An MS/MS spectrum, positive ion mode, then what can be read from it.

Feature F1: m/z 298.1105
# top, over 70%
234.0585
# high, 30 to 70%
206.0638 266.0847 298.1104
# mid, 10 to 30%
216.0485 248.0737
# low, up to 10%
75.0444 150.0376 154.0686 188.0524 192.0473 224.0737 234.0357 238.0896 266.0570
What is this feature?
Likely formula C14H19NO4S ([M+H]+, ion C14H20NO4S+). Estimated probability 0.84. RT 191 s.
Peak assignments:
  206.0638 C11H12NOS+
  216.0485 C12H10NOS+
  224.0737 C11H14NO2S+
  234.0585 C12H12NO2S+
  248.0737 C13H14NO2S+
  266.0847 C13H16NO3S+
  298.1104 precursor
Ranked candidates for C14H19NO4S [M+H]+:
  COC(=O)Nc1sc2c(c1C(=O)OC)CCCCCC2 (29%)
  COCC(=O)Nc1sc2c(c1C(=O)OC)CCC(C)C2 (11%)
  other (60%)

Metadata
Species: Zea mays, Bacillus subtilis
Mass spectrometer: Q-Exactive
Preparation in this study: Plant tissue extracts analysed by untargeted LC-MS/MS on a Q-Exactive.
Sample: time: time point T4; material: root
Project: Corn Time Laps II
Keywords: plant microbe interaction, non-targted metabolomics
